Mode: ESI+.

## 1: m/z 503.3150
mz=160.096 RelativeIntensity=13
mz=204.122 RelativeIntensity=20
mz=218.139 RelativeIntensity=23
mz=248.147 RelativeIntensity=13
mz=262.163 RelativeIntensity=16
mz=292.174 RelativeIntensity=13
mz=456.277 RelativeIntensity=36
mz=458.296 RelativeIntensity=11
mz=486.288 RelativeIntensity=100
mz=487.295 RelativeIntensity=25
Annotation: Mass differences fit NH3 to 486.288, CH3NO to 458.296. Tentative formulas, best first: C25H47N2O6S+ 0.45. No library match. Eluted at 154 s.

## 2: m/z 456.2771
mz=130.087 RelativeIntensity=9 label=C6H12NO2+
mz=174.115 RelativeIntensity=8
mz=218.138 RelativeIntensity=47 label=C10H20NO4+
mz=262.167 RelativeIntensity=100 label=C12H24NO5+
mz=306.190 RelativeIntensity=72 label=C14H28NO6+
mz=307.202 RelativeIntensity=13
mz=350.220 RelativeIntensity=18 label=C16H32NO7+
mz=414.272 RelativeIntensity=8 label=C18H40NO9+
mz=442.258 RelativeIntensity=52
mz=456.282 RelativeIntensity=39 label=C20H42NO10+ (precursor)
Annotation: Tentative composition C20H42NO10+. Another ion of the same compound would help confirm this. Estimated probability 0.84. Eluted at 156 s.

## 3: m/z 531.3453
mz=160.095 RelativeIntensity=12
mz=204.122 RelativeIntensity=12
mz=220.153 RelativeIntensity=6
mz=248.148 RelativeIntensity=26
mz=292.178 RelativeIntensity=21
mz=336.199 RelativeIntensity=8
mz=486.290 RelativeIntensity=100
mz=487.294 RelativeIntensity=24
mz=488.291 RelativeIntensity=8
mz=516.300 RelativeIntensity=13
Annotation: Mass differences fit C2H7N to 486.290. Tentative formulas, best first: C27H51N2O6S+ 0.15. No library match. Eluted at 157 s.

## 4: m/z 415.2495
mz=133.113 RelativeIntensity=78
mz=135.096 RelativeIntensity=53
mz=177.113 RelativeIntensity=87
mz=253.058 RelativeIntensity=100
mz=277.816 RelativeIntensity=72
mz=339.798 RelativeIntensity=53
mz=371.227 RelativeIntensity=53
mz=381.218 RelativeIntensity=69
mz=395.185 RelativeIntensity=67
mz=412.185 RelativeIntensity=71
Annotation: Tentative composition C18H39O10+. This scan alone may not settle the call. Much of the strong signal is not assigned to this ion. Eluted at 157 s.

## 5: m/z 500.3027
mz=174.111 RelativeIntensity=21 label=C8H16NO3+
mz=218.137 RelativeIntensity=78 label=C10H20NO4+
mz=262.164 RelativeIntensity=97 label=C12H24NO5+
mz=306.190 RelativeIntensity=98 label=C14H28NO6+
mz=350.219 RelativeIntensity=64 label=C16H32NO7+
mz=351.227 RelativeIntensity=15
mz=394.246 RelativeIntensity=48 label=C18H36NO8+
mz=459.280 RelativeIntensity=15 label=C20H43O11+
mz=486.291 RelativeIntensity=28 label=C21H44NO11+
mz=500.303 RelativeIntensity=100 label=C22H46NO11+ (precursor)
Annotation: Tentative composition C22H46NO11+. Another ion of the same compound would help confirm this. Estimated probability 0.66. Eluted at 160 s.

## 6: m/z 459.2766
mz=89.059 RelativeIntensity=14 label=C4H9O2+ from *CCOCCO
mz=133.084 RelativeIntensity=35 label=C6H13O3+ from *CCOCCOCCO
mz=177.112 RelativeIntensity=10 label=C8H17O4+ from *CCOCCOCCOCCO
mz=221.140 RelativeIntensity=22 label=C10H21O5+ from *CCOCCOCCOCCOCCO
mz=265.172 RelativeIntensity=7
mz=309.199 RelativeIntensity=7
mz=415.255 RelativeIntensity=6 label=C18H39O10+
mz=441.296 RelativeIntensity=6
mz=443.258 RelativeIntensity=8
mz=459.279 RelativeIntensity=100 label=C20H43O11+ (precursor)
Annotation: [M+H]+ of C20H42O11, probably decaethylene glycol, OCCOCCOCCOCCOCCOCCOCCOCCOCCOCCO. Estimated probability 0.83. Eluted at 163 s.
Possible structures for C20H42O11 [M+H]+ (probability): decaethylene glycol, OCCOCCOCCOCCOCCOCCOCCOCCOCCOCCO 0.83; other 0.17

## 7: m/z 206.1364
mz=102.052 RelativeIntensity=5
mz=103.075 RelativeIntensity=7 label=C5H11O2+
mz=123.039 RelativeIntensity=4
mz=170.119 RelativeIntensity=6 label=C9H16NO2+
mz=186.958 RelativeIntensity=3
mz=188.127 RelativeIntensity=11 label=C9H18NO3+
mz=206.136 RelativeIntensity=100 label=C9H20NO4+ (precursor)
Annotation: Tentatively Dexpanthenol, CC(C)(CO)C(O)C(=O)NCCCO or a related isomer (C9H19NO4, [M+H]+). Estimated probability 0.66. Eluted at 167 s.
Possible structures for C9H19NO4 [M+H]+ (probability): Dexpanthenol, CC(C)(CO)C(O)C(=O)NCCCO 0.17; other 0.83

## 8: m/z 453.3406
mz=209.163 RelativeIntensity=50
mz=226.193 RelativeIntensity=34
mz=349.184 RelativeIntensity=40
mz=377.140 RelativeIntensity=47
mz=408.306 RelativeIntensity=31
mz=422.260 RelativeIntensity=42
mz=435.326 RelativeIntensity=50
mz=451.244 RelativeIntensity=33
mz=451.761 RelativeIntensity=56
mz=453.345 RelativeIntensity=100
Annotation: Composition C24H45N4O4+; not identified further. This scan alone may not settle the call. Eluted at 169 s.

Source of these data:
Sample origin: Homo sapiens
Mass spectrometer: maXis
Preparation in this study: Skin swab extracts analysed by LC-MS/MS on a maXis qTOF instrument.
Material: skin swab extract
Data set: skin swabs
